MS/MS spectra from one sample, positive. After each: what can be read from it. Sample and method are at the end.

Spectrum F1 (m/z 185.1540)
strong (>30%): 55.0552 [C4H7+ loss of C7H14O2] 57.0709 [C4H9+ loss of C7H12O2] 69.0708 [C5H9+ loss of C6H12O2] 83.0863 [C6H11+ loss of C5H10O2] 97.1018 [C7H13+ loss of C4H8O2] 107.0861 [C8H11+ loss of C3H10O2] 121.1016 [C9H13+ loss of C2H8O2] 139.1121 [C9H15O+ loss of C2H6O] 149.0126 149.1329 [C11H17+ loss of 2 H2O] 167.1071
medium (5-30%): 71.0501 [C4H7O+ loss of C7H14O] 81.0707 [C6H9+ loss of C5H12O2] 85.0655 [C5H9O+ loss of C6H12O] 93.0706 [C7H9+ loss of C4H12O2] 95.0861 [C7H11+ loss of C4H10O2] 97.0653 [C6H9O+ loss of C5H12O] 109.0650 109.1018 [C8H13+ loss of C3H8O2] 111.0811 [C7H11O+ loss of C4H10O] 111.1176 [C8H15+ loss of C3H6O2] 117.9802 125.0601 125.0965 [C8H13O+ loss of C3H8O] 139.0759 149.0964 167.1434 [C11H19O+ loss of H2O] 185.1533 [C11H21O2+ precursor]
What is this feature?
Tentatively delta-Undecalactone, CCCCCCC1CCCC(=O)O1 or a related isomer (C11H20O2, [M+H]+). Estimated probability 0.61. It comes off at 5.7 min.
Structure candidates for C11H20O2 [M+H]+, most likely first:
- 0.16 delta-Undecalactone, CCCCCCC1CCCC(=O)O1
- 0.04 CCCCCCC1(C)CCC(=O)O1
- 0.80 not listed

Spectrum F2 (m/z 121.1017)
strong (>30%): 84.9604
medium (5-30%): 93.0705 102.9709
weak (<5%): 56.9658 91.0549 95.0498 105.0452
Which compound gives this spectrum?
Composition C9H13+; not identified further. This ion alone may not settle the call. Some main peaks are unassigned, so the spectrum may be mixed. It comes off at 6.5 min.

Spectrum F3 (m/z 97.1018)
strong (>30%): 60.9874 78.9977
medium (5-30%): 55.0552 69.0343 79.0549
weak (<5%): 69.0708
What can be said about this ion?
Tentative composition C7H13+. This ion alone may not settle the call. It comes off at 5.4 min.

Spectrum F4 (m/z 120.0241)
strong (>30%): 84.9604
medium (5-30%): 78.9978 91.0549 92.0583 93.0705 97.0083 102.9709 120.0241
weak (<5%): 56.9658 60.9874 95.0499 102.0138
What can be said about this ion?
No confident formula. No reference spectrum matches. It comes off at 6.7 min.

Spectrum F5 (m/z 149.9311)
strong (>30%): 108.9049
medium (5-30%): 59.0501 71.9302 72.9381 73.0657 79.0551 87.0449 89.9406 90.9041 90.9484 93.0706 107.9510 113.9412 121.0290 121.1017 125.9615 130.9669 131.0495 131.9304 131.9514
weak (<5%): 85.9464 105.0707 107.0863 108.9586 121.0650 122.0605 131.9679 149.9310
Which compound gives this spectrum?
Likely inorganic or metal-containing ion. Estimated probability 0.80. It comes off at 7.1 min.

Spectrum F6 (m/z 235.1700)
strong (>30%): 235.1698 [C15H23O2+ precursor]
medium (5-30%): 57.0709 [C4H9+ loss of C11H14O2] 95.0863 [C7H11+ loss of C8H12O2] 101.0603 [C5H9O2+ loss of C10H14] 109.1016 [C8H13+ loss of C7H10O2] 123.0447 [C7H7O2+ loss of C8H16] 175.1487 [C13H19+ loss of C2H4O2] 179.1069 [C11H15O2+ loss of C4H8] 217.1955
weak (<5%): 59.0501 [C3H7O+ loss of C12H16O] 71.0865 [C5H11+ loss of C10H12O2] 79.0551 [C6H7+ loss of C9H16O2] 81.0706 [C6H9+ loss of C9H14O2] 107.0862 [C8H11+ loss of C7H12O2] 119.0861 [C9H11+ loss of C6H12O2] 121.1017 [C9H13+ loss of C6H10O2] 133.1013 [C10H13+ loss of C5H10O2] 135.1167 [C10H15+ loss of C5H8O2] 147.1174 [C11H15+ loss of C4H8O2] 149.0126 161.1329 [C12H17+ loss of C3H6O2] 177.1639 [C13H21+ loss of C2H2O2] 189.0346 189.1643 [C14H21+ loss of CH2O2] 191.1797 [C14H23+ loss of CO2] 207.8762 218.1109 225.8879
What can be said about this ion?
Ion C15H23O2+, likely [M+H]+ of C15H22O2; structure open. Estimated probability 0.95. It comes off at 6.8 min.

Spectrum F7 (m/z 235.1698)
strong (>30%): 235.1696 [C15H23O2+ precursor]
medium (5-30%): 57.0708 [C4H9+ loss of C11H14O2] 95.0862 [C7H11+ loss of C8H12O2] 101.0602 [C5H9O2+ loss of C10H14] 109.1016 [C8H13+ loss of C7H10O2] 123.0445 [C7H7O2+ loss of C8H16] 175.1485 [C13H19+ loss of C2H4O2] 179.1070 [C11H15O2+ loss of C4H8] 191.1795 217.1955
weak (<5%): 59.0499 [C3H7O+ loss of C12H16O] 71.0863 [C5H11+ loss of C10H12O2] 79.0551 [C6H7+ loss of C9H16O2] 81.0706 [C6H9+ loss of C9H14O2] 107.0864 [C8H11+ loss of C7H12O2] 119.0861 [C9H11+ loss of C6H12O2] 121.1020 [C9H13+ loss of C6H10O2] 133.1013 [C10H13+ loss of C5H10O2] 135.1172 [C10H15+ loss of C5H8O2] 147.1173 [C11H15+ loss of C4H8O2] 161.1326 [C12H17+ loss of C3H6O2] 165.1276 [C11H17O+ loss of C4H6O] 173.0813 177.1640 [C13H21+ loss of C2H2O2] 189.1646 [C14H21+ loss of CH2O2] 207.8756 218.1109 225.8867
What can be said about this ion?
Ion C15H23O2+, likely [M+H]+ of C15H22O2; structure open. Estimated probability 0.95. It comes off at 5.6 min.

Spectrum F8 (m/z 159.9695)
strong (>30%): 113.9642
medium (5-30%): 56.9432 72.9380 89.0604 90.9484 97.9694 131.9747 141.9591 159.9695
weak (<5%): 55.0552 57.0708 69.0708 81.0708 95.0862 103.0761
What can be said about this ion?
Likely inorganic or metal-containing ion. Estimated probability 0.80. It comes off at 6.0 min.

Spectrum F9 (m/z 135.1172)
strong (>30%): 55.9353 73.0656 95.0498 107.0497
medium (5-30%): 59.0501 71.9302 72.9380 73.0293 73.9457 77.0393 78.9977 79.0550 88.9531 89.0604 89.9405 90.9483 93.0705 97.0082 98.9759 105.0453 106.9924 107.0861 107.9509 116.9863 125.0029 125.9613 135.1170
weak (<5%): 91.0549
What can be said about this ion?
Composition C10H15+; not identified further. Possibly formed in the source. Some main peaks are unassigned, so the spectrum may be mixed. It comes off at 5.6 min.

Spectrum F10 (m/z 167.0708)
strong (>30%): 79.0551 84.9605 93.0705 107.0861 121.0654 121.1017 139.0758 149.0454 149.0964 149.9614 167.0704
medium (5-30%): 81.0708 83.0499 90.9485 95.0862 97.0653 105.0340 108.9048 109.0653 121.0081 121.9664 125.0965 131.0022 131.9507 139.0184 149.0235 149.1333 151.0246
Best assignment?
Ion C9H11O3+, likely [M+H]+ of C9H10O3; structure open. It comes off at 6.9 min.

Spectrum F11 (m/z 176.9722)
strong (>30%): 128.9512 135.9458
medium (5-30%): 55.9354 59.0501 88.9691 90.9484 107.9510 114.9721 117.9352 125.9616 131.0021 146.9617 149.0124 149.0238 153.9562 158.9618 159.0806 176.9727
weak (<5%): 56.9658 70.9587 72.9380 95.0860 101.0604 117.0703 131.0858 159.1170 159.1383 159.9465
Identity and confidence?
Likely inorganic or metal-containing ion. Estimated probability 0.80. It comes off at 6.5 min.

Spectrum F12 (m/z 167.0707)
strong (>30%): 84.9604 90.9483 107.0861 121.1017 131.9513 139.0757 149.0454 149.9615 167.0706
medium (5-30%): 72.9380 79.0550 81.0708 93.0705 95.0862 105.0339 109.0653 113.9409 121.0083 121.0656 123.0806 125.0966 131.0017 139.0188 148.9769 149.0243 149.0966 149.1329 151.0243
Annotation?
Ion C9H11O3+, likely [M+H]+ of C9H10O3; structure open. It comes off at 5.7 min.

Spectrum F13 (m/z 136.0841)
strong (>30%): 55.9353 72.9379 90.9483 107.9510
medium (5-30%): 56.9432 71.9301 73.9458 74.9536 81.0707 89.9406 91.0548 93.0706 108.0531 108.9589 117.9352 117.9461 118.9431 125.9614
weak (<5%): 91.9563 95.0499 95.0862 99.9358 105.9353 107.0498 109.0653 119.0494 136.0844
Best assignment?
Composition C9H11O+; not identified further. The selected precursor is its M+1 isotope peak. It comes off at 5.1 min.

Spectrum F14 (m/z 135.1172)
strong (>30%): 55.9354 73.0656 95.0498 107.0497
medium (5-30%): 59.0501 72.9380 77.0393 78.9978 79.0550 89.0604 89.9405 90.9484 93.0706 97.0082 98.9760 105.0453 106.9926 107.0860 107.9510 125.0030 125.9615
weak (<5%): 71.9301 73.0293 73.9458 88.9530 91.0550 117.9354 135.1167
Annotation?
Composition C10H15+; not identified further. This ion alone may not settle the call. Some main peaks are unassigned, so the spectrum may be mixed. It comes off at 6.3 min.

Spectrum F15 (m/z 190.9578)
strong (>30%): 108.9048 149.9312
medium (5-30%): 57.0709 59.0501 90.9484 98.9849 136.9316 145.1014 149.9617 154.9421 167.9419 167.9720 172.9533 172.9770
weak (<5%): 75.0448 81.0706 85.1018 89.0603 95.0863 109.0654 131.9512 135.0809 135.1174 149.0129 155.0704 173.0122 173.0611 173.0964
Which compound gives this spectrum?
No confident formula. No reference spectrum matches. It comes off at 7.0 min.

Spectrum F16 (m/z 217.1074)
strong (>30%): 111.0446 [C6H7O2+ loss of C4H10O3] 155.0707 [C8H11O3+ loss of C2H6O2] 173.0814 [C8H13O4+ loss of C2H4O] 217.1076 [C10H17O5+ precursor]
medium (5-30%): 69.0708 [C5H9+ loss of C5H8O5] 83.0499 [C5H7O+ loss of C5H10O4] 89.0604 [C4H9O2+ loss of C6H8O3] 101.0604 [C5H9O2+ loss of C5H8O3] 111.1174 [C8H15+ loss of C2H2O5] 129.0552 [C6H9O3+ loss of C4H8O2] 199.0972 [C10H15O4+ loss of H2O]
weak (<5%): 55.0552 [C4H7+ loss of C6H10O5] 83.0864 85.0655 127.0760
Which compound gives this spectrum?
Tentatively Lactone G (AA-DEG), O=C1CCCCC(=O)OCCOCCO1 (C10H16O5, [M+H]+). Estimated probability 0.62. It comes off at 6.2 min.
Structure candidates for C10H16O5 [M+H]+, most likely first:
- 0.62 Lactone G (AA-DEG), O=C1CCCCC(=O)OCCOCCO1
- 0.38 not listed

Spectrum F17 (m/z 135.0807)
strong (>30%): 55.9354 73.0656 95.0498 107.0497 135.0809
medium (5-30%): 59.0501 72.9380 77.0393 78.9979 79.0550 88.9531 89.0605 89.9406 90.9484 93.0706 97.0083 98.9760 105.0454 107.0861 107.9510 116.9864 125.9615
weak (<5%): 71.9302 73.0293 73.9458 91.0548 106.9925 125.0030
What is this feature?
Composition C9H11O+; not identified further. It comes off at 5.7 min.

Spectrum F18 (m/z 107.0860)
strong (>30%): 79.0550 [C6H7+ loss of C2H4]
medium (5-30%): 71.9302 81.0706 [C6H9+ loss of C2H2] 89.9406 91.0549 [C7H7+ loss of CH4] 95.0498 97.0083 107.0861 [C8H11+ precursor]
weak (<5%): 70.9805 72.9379 78.9978 80.0583 88.9531 88.9909 89.0604 105.0453 105.0704
Annotation?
Tentative composition C8H11+. Estimated probability 0.82. It comes off at 5.2 min.

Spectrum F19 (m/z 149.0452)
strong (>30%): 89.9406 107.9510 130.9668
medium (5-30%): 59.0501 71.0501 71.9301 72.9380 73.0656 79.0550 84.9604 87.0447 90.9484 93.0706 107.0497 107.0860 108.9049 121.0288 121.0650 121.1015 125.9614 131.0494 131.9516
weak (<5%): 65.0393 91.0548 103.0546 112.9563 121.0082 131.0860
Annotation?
Ion C5H9O5+, likely [M+H]+ of C5H8O5; structure open. Some main peaks are unassigned, so the spectrum may be mixed. It comes off at 6.8 min.

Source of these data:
Source given for the study: C57BL/6
MS platform: Q-Exactive
Study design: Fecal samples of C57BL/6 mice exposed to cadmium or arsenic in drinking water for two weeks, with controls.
This injection: method: nanoLC Q-Exactive positive DDA
Project: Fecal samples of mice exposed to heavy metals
